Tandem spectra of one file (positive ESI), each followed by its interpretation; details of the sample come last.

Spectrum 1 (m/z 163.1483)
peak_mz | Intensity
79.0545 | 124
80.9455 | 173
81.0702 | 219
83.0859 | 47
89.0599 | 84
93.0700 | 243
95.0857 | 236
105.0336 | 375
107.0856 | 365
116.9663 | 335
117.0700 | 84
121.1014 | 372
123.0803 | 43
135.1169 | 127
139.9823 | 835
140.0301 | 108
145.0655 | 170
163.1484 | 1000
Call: The ion is C12H19+. May be an in-source fragment. Elutes at 447 s.

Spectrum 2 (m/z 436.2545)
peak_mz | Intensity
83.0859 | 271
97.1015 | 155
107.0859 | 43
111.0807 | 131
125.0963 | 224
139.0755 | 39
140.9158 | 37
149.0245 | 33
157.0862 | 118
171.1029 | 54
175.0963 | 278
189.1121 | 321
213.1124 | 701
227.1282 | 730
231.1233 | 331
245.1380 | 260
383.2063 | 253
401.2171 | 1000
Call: Tentative composition C20H38NO9+. Elutes at 452 s.
Peak assignments: 83.0859 C6H11+; 97.1015 C7H13+; 107.0859 C8H11+; 111.0807 C7H11O+; 125.0963 C8H13O+; 157.0862 C8H13O3+; 171.1029 C9H15O3+; 175.0963 C8H15O4+; 189.1121 C9H17O4+; 213.1124 C11H17O4+; 227.1282 C12H19O4+; 231.1233 C11H19O5+; 245.1380 C12H21O5+ loss of C8H17NO4; 383.2063 C20H31O7+ loss of 2 H2O + NH3; 401.2171 C20H33O8+ loss of H2O + NH3

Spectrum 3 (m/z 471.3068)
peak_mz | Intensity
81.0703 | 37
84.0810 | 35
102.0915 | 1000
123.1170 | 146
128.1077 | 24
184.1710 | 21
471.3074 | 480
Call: Tentative composition C24H43N2O7+. Elutes at 453 s.
Peak assignments: 102.0915 C5H12NO+; 123.1170 C9H15+; 471.3074 C24H43N2O7+ (precursor)

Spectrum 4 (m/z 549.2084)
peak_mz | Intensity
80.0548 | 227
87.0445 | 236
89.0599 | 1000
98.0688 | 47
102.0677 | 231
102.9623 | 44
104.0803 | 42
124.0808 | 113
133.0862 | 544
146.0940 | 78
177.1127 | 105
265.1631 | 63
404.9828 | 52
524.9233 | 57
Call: Low-mass fragments fit 133.0862 C6H13O3+, 89.0599 C4H9O2+, 87.0445 C4H7O2+. Possible markers: 133.0862 (polyethylene glycol unit), 89.0599 (polyethylene glycol unit). No formula scored well. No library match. Elutes at 449 s.

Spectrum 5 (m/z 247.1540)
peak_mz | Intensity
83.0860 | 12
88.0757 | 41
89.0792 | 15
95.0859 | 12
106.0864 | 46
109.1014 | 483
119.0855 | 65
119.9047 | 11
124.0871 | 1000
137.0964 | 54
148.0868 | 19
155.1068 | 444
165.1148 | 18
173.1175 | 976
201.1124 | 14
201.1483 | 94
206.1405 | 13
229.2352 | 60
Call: Likely formula C12H22O5 ([M+H]+, ion C12H23O5+). Elutes at 432 s.
Peak assignments: 109.1014 C8H13+ loss of C4H10O5; 119.0855 C9H11+ loss of C3H12O5; 137.0964 C9H13O+ loss of C3H10O4; 155.1068 C9H15O2+ loss of C3H8O3; 173.1175 C9H17O3+ loss of C3H6O2; 201.1483 C11H21O3+ loss of CH2O2

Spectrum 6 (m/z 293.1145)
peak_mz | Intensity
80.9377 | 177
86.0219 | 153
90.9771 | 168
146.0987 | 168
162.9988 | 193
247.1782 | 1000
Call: Tentative composition C14H22KO4+. Another ion of the same compound would help confirm this. Elutes at 444 s.

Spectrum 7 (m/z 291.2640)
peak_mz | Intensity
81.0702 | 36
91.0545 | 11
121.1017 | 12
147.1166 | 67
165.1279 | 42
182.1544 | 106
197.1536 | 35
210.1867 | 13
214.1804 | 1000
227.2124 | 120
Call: Tentative formulas, best first: C15H35N2O3+ (71% of fragment height). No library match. Elutes at 463 s.

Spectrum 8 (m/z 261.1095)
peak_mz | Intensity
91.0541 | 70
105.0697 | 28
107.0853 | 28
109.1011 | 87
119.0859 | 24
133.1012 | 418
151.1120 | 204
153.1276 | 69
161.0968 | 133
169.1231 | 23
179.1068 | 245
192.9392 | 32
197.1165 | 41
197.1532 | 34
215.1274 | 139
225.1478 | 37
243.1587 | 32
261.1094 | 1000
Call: Likely formula C13H18O4 ([M+Na]+, ion C13H18NaO4+). Another ion of the same compound would help confirm this. Elutes at 451 s.
Peak assignments: 91.0541 C7H7+ loss of C6H11NaO4; 105.0697 C8H9+ loss of C5H9NaO4; 107.0853 C8H11+ loss of C5H7NaO4; 109.1011 C8H13+ loss of C5H5NaO4; 119.0859 C9H11+ loss of C4H7NaO4; 133.1012 C10H13+ loss of C3H5NaO4; 151.1120 C10H15O+ loss of C3H3NaO3; 153.1276 C10H17O+ loss of C3HNaO3; 161.0968 C11H13O+ loss of C2H5NaO3; 169.1231 C10H17O2+ loss of C3HNaO2; 179.1068 C11H15O2+ loss of C2H3NaO2; 261.1094 C13H18NaO4+ (precursor)

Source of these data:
MS platform: Q-Exactive
Method: Q-Exactive LC-MS/MS
Run type: blank
Title: DOM Scripps Pier - 02162016
